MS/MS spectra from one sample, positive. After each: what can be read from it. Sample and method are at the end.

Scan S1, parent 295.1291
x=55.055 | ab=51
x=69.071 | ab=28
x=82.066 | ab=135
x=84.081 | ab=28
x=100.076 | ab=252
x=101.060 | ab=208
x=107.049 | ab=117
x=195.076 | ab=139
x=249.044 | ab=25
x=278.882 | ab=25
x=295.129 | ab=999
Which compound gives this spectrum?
Ion formula probably C14H19N2O5+. Estimated probability 0.69. Observed at 138 s.
Fragment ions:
55.055: C4H7+
69.071: C5H9+
82.066: C5H8N+
84.081: C5H10N+
100.076: C5H10NO+
101.060: C5H9O2+
107.049: C7H7O+
195.076: C9H11N2O3+
295.129: C14H19N2O5+ (precursor)

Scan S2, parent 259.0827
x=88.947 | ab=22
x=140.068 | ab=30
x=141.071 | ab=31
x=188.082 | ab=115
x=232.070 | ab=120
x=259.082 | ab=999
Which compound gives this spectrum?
Ion formula C12H11N4O3+; adduct and structure open. A better scan would help confirm this. Observed at 139 s.

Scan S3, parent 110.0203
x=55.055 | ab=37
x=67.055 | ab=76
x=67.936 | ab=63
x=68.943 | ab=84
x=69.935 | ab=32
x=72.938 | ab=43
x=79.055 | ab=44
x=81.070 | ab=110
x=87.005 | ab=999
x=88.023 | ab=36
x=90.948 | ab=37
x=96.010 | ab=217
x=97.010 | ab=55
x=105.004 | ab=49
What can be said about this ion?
Reads as magnesium adduct ion (MgC2H4N3O+). A better scan would help confirm this. Estimated probability 0.90. Observed at 142 s.

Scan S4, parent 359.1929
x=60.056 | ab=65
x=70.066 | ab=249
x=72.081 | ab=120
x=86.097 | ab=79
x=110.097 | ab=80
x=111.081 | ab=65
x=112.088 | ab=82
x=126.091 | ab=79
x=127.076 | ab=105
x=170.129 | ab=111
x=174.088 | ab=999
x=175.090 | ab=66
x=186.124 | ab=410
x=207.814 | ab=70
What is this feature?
Fragments with one fitting formula: 174.088 C6H12N3O3+, 170.129 C8H16N3O+, 127.076 C7H11O2+, 126.091 C7H12NO+, 110.097 C7H12N+, 86.097 C5H12N+. Observed at 142 s.

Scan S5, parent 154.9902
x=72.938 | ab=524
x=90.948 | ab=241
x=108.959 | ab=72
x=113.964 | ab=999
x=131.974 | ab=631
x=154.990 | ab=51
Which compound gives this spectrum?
Reads as inorganic or metal-containing ion. Estimated probability 0.80. Observed at 145 s.

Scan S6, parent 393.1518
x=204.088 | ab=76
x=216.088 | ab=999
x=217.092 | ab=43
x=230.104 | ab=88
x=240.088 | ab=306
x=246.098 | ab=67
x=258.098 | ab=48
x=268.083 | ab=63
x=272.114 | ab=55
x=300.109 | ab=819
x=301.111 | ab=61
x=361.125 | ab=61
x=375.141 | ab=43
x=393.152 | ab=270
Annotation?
[M+H]+ of C16H20N6O6; best candidate, uncertain: COC(=O)NC(C(=O)OC)C(O)Cc1c(C)nc2n(C)c3nc[nH]c3c(=O)n12. Likely class: Carboxylic acids and derivatives. Estimated probability 0.67. Observed at 146 s.
Fragment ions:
204.088: C9H10N5O+
230.104: C11H12N5O+
246.098: C10H16NO6+
268.083: C13H10N5O2+
300.109: C14H14N5O3+ (loss of C2H7NO3)
361.125: C15H17N6O5+ (loss of CH4O)
375.141: C16H19N6O5+ (loss of H2O)
393.152: C16H21N6O6+ (precursor)
Possible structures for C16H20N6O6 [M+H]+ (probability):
COC(=O)NC(C(=O)OC)C(O)Cc1c(C)nc2n(C)c3nc[nH]c3c(=O)n12 0.67
COC(=O)NC(CC(O)c1c(C)nc2n(C)c3nc[nH]c3c(=O)n12)C(=O)OC (in silico) 0.03
not listed 0.30

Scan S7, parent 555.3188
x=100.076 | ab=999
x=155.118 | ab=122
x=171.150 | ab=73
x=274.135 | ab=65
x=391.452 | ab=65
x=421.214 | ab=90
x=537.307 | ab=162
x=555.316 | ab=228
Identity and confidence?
Fragments with one fitting formula: 171.150 C9H19N2O+, 155.118 C8H15N2O+, 100.076 C5H10NO+. Tentative formulas, best first: C30H43N4O6+ (91% of fragment height). Observed at 147 s.

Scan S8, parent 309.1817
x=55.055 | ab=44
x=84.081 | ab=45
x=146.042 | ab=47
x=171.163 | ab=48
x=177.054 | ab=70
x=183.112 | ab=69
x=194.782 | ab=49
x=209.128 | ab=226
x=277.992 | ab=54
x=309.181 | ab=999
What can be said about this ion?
Ion formula probably C16H25N2O4+. A better scan would help confirm this. Observed at 148 s.

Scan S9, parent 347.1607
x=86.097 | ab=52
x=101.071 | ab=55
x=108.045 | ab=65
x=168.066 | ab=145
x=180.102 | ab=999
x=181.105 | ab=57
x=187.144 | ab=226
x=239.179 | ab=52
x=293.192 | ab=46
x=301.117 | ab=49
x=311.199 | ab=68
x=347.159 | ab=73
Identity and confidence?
Fragments with one fitting formula: 168.066 C8H10NO3+, 108.045 C6H6NO+, 101.071 C4H9N2O+, 86.097 C5H12N+. Tentative formulas, best first: C18H23N2O5+ (69% of fragment height). Observed at 150 s.

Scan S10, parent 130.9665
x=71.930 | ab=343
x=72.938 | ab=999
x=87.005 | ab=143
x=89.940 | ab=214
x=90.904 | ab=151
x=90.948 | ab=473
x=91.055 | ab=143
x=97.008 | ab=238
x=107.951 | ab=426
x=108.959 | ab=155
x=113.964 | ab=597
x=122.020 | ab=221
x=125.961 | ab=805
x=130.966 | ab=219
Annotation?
Reads as inorganic or metal-containing ion. Estimated probability 0.80. Observed at 151 s.

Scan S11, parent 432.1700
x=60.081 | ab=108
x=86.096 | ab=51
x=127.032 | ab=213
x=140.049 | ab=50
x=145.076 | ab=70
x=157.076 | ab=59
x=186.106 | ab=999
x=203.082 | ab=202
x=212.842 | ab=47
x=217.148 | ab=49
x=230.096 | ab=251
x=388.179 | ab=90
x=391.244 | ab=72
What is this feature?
Fragments with one fitting formula: 157.076 C10H9N2+, 145.076 C9H9N2+, 86.096 C5H12N+. Tentative formulas, best first: C20H26N5O4S+ (76% of fragment height). Observed at 152 s.

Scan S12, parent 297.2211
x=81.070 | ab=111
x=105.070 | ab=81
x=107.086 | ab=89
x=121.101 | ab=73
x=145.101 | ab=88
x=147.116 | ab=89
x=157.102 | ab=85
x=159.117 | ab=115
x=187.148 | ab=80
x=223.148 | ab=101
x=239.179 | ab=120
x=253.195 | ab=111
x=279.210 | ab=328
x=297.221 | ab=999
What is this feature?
Ion formula C21H29O+; adduct and structure open. Likely class: Steroids and steroid derivatives. Estimated probability 1.00. Observed at 152 s.
Fragment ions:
81.070: C6H9+
105.070: C8H9+
107.086: C8H11+
121.101: C9H13+
145.101: C11H13+
147.116: C11H15+
157.102: C12H13+
159.117: C12H15+
187.148: C14H19+
223.148: C17H19+ (loss of C4H10O)
239.179: C18H23+ (loss of C3H6O)
253.195: C19H25+ (loss of C2H4O)
297.221: C21H29O+ (precursor)

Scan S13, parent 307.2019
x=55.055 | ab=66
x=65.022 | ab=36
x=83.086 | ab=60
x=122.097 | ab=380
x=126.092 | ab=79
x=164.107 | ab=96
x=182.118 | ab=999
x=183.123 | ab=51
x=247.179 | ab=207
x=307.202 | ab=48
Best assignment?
Ion formula probably C17H27N2O3+. Estimated probability 0.51. Observed at 153 s.
Fragment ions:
55.055: C4H7+
83.086: C6H11+
122.097: C8H12N+
126.092: C7H12NO+
164.107: C10H14NO+
182.118: C10H16NO2+
307.202: C17H27N2O3+ (precursor)

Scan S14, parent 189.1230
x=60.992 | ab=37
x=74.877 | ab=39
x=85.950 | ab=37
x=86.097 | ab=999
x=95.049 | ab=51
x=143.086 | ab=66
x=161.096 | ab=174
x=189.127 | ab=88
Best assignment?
Ion C8H17N2O3+, likely [M+H]+ of C8H16N2O3; structure open. Likely class: Carboxylic acids and derivatives. Estimated probability 0.89. Observed at 154 s.
Fragment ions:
86.097: C5H12N+
95.049: C6H7O+ (loss of C2H10N2O2)
Possible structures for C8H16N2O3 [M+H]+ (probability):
CCCNC(C)C(=O)NCC(=O)O (in silico) 0.11
Gly-Leu, CC(C)CC(NC(=O)CN)C(=O)O 0.04
not listed 0.85

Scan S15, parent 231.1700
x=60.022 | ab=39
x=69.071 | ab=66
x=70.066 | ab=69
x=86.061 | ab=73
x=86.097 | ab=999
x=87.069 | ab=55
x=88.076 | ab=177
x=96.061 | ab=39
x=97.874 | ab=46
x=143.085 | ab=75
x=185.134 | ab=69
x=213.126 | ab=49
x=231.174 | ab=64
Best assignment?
Ion formula probably C11H23N2O3+. Likely class: Carboxylic acids and derivatives. Estimated probability 0.66. Observed at 155 s.
Fragment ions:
69.071: C5H9+
70.066: C4H8N+
86.061: C4H8NO+
86.097: C5H12N+
88.076: C4H10NO+
Possible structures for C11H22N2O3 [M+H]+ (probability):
Leucylvaline, CC(C)CC(N)C(=O)NC(C(=O)O)C(C)C 0.10
not listed 0.90

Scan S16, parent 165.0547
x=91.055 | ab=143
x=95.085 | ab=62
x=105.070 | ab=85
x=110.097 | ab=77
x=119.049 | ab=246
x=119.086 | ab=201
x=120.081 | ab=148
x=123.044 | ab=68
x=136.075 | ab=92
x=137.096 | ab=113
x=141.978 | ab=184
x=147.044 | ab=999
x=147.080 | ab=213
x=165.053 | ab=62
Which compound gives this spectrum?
Neutral losses: H2O to 147.044, CH2O2 to 119.049, C2H2O3 to 91.055. Tentative formulas, best first: C9H9O3+ (40% of fragment height). If right, neutral C9H8O3, [M+H]+. If C9H9O3+: peaks explained: 147.044 C9H7O2+, 123.044 C7H7O2+, 119.049 C8H7O+, 91.055 C7H7+. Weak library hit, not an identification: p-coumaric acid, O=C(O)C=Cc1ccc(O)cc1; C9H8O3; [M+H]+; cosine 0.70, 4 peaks. Observed at 156 s.

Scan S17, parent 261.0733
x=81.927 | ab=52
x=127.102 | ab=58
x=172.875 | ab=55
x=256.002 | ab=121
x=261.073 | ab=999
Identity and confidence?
Ion formula probably C12H14NaO5+. Another ion of the same compound would help confirm this. Observed at 158 s.

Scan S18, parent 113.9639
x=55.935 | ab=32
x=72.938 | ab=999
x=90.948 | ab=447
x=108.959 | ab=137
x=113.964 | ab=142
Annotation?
Reads as iron adduct ion (FeC2H4NO+). Estimated probability 0.97. Observed at 160 s.

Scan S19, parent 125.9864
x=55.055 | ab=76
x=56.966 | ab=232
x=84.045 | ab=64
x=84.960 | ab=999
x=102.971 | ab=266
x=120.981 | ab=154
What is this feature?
Reads as calcium adduct ion (CaC3H4NO2+). Estimated probability 0.65. Observed at 162 s.

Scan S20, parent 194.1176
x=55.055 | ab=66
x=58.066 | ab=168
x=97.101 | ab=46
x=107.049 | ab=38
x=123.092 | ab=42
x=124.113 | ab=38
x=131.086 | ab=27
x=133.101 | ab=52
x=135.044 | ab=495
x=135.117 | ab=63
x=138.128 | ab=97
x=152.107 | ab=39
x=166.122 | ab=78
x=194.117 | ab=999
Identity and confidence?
Ion formula C11H16NO2+; adduct and structure open. A better scan would help confirm this. Estimated probability 0.97. Observed at 163 s.
Fragment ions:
55.055: C4H7+
58.066: C3H8N+
97.101: C7H13+ (loss of C4H3NO2)
107.049: C7H7O+ (loss of C4H9NO)
124.113: C8H14N+ (loss of C3H2O2)
131.086: C10H11+ (loss of CH5NO2)
133.101: C10H13+ (loss of CH3NO2)
135.044: C8H7O2+ (loss of C3H9N)
135.117: C10H15+ (loss of CHNO2)
138.128: C9H16N+ (loss of C2O2)
152.107: C9H14NO+ (loss of C2H2O)
166.122: C10H16NO+ (loss of CO)
194.117: C11H16NO2+ (precursor)

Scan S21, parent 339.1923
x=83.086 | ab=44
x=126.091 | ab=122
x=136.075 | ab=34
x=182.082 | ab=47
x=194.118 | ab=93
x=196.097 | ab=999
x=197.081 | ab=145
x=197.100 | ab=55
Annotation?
Fragments with one fitting formula: 126.091 C7H12NO+. Tentative formulas, best first: C17H27N2O5+ (67% of fragment height). Observed at 167 s.

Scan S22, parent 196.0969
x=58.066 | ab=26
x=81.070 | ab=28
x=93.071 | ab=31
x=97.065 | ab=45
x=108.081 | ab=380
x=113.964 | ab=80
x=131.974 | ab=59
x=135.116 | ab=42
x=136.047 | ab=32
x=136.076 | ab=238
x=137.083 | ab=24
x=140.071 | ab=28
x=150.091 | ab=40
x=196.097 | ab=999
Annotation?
Ion C10H14NO3+, likely [M+H]+ of C10H13NO3; structure open. Estimated probability 0.83. Observed at 168 s.
Fragment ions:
58.066: C3H8N+
81.070: C6H9+
93.071: C7H9+
97.065: C6H9O+ (loss of C4H5NO2)
108.081: C7H10N+ (loss of C3H4O3)
136.076: C8H10NO+ (loss of C2H4O2)
140.071: C7H10NO2+ (loss of C3H4O)
150.091: C9H12NO+ (loss of CH2O2)
196.097: C10H14NO3+ (precursor)
Possible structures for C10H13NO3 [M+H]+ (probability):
3-(5-formyl-2,4-dimethyl-1H-pyrrol-3-yl)propanoic acid, Cc1[nH]c(C=O)c(C)c1CCC(=O)O 0.50
methyl 3-(2-formyl-4-methyl-1H-pyrrol-3-yl)propanoate, COC(=O)CCc1c(C)c[nH]c1C=O 0.07
3-(4-ethyl-5-formyl-1H-pyrrol-3-yl)propanoic acid, CCc1c(CCC(=O)O)c[nH]c1C=O 0.06
not listed 0.37

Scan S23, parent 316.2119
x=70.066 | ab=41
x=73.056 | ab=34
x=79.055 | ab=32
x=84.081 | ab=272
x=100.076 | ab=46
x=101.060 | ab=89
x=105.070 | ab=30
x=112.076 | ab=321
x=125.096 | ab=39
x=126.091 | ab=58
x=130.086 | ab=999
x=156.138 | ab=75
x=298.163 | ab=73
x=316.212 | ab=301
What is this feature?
Ion C16H30NO5+, likely [M+H]+ of C16H29NO5; structure open. Estimated probability 0.71. Observed at 169 s.
Fragment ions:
70.066: C4H8N+
84.081: C5H10N+
100.076: C5H10NO+
101.060: C5H9O2+
112.076: C6H10NO+
126.091: C7H12NO+
130.086: C6H12NO2+
156.138: C9H18NO+
316.212: C16H30NO5+ (precursor)

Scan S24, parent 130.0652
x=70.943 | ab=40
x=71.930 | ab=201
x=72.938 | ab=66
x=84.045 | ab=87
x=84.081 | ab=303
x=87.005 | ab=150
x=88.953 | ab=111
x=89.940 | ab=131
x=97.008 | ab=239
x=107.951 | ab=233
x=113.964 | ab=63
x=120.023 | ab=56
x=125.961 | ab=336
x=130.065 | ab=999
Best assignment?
Ion formula probably C9H8N+. Some main peaks are unassigned, so the spectrum may be mixed. Observed at 170 s.

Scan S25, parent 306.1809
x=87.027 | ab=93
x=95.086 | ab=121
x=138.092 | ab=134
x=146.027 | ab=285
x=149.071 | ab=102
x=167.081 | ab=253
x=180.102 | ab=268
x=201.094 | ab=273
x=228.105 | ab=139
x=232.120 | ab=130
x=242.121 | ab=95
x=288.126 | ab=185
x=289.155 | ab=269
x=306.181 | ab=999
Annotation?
Ion formula probably C16H24N3O3+. A better scan would help confirm this. Estimated probability 0.80. Observed at 172 s.
Fragment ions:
95.086: C7H11+
138.092: C8H12NO+
149.071: C8H9N2O+
167.081: C8H11N2O2+
180.102: C10H14NO2+
289.155: C16H21N2O3+ (loss of NH3)
306.181: C16H24N3O3+ (precursor)

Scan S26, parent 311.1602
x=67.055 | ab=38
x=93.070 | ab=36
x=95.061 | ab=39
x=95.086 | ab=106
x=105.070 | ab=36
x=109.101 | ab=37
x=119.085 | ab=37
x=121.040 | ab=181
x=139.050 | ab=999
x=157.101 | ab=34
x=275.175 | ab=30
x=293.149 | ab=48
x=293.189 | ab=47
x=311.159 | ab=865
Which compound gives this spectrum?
Ion formula probably C15H23N2O5+. This spectrum alone may not be enough to confirm it. Estimated probability 0.74. Observed at 172 s.
Fragment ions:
95.086: C7H11+
121.040: C6H5N2O+
139.050: C6H7N2O2+
293.149: C15H21N2O4+ (loss of H2O)
311.159: C15H23N2O5+ (precursor)

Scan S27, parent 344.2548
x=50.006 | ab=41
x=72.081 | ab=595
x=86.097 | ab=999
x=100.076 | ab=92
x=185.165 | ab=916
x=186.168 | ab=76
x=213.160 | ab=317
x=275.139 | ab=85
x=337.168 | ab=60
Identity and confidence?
Tentatively Val-Leu-Ile, CCC(C)C(NC(=O)C(CC(C)C)NC(=O)C(N)C(C)C)C(=O)O or a related isomer (C17H33N3O4, [M+H]+). Likely class: Polypeptides. Estimated probability 0.52. Observed at 173 s.
Fragment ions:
72.081: C4H10N+
86.097: C5H12N+
100.076: C5H10NO+
185.165: C10H21N2O+
213.160: C11H21N2O2+
Possible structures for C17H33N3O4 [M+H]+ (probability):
Val-Ile-Ile, CCC(C)C(NC(=O)C(NC(=O)C(N)C(C)C)C(C)CC)C(=O)O 0.06
Val-Ile-Leu, CCC(C)C(NC(=O)C(N)C(C)C)C(=O)NC(CC(C)C)C(=O)O 0.04
Val-Leu-Ile, CCC(C)C(NC(=O)C(CC(C)C)NC(=O)C(N)C(C)C)C(=O)O 0.03
not listed 0.87

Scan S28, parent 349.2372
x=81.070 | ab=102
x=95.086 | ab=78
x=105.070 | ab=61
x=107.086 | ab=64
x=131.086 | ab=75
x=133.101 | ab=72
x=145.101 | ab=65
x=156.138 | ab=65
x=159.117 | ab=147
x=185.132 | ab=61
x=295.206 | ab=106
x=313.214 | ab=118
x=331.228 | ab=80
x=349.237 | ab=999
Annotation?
Ion C21H33O4+, likely [M+H]+ of C21H32O4; structure open. Likely class: Steroids and steroid derivatives. Estimated probability 0.78. Observed at 174 s.
Fragment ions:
81.070: C6H9+
95.086: C7H11+
105.070: C8H9+
107.086: C8H11+
131.086: C10H11+
133.101: C10H13+
145.101: C11H13+
159.117: C12H15+
185.132: C14H17+
295.206: C21H27O+ (loss of 3 H2O)
331.228: C21H31O3+ (loss of H2O)
349.237: C21H33O4+ (precursor)
Possible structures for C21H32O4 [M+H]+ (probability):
Alfadolone, CC12CC(=O)C3C(CCC4CC(O)CCC43C)C1CCC2C(=O)CO 0.22
17alpha,21-Dihydroxypregnenolone, CC12CCC(O)CC1=CCC1C2CCC2(C)C1CCC2(O)C(=O)CO 0.04
CC(=O)C1(O)CCC2C3CCC4CC(O)CCC4(C)C3C(=O)CC21C 0.04
not listed 0.70

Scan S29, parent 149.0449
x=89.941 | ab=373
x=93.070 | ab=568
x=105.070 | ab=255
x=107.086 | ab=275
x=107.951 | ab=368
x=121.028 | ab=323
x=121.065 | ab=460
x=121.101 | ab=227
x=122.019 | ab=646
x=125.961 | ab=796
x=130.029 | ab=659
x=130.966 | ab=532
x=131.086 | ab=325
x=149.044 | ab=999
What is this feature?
Unassigned. Observed at 175 s.

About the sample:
Source: Rattus norvegicus
MS platform: Q Exactive
Preparation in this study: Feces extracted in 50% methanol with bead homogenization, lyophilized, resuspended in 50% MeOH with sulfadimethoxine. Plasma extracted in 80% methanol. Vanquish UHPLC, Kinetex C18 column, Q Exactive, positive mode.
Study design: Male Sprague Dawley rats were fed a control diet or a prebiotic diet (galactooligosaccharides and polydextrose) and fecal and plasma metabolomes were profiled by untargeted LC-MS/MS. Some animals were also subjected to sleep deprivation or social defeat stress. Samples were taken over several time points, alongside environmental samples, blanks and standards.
Sample: method: C18 reverse phase, positive mode, Q Exactive; treatment: prebiotic diet (GOS and polydextrose); time: time point 3; strain: Sprague Dawley; extract: methanol-water methanol-water (1:1); latitude and longitude as deposited: 42.06 N, 87.67 W; sleep: ad libitum; material: feces
Title: ONR Primary - Stool and Plasma
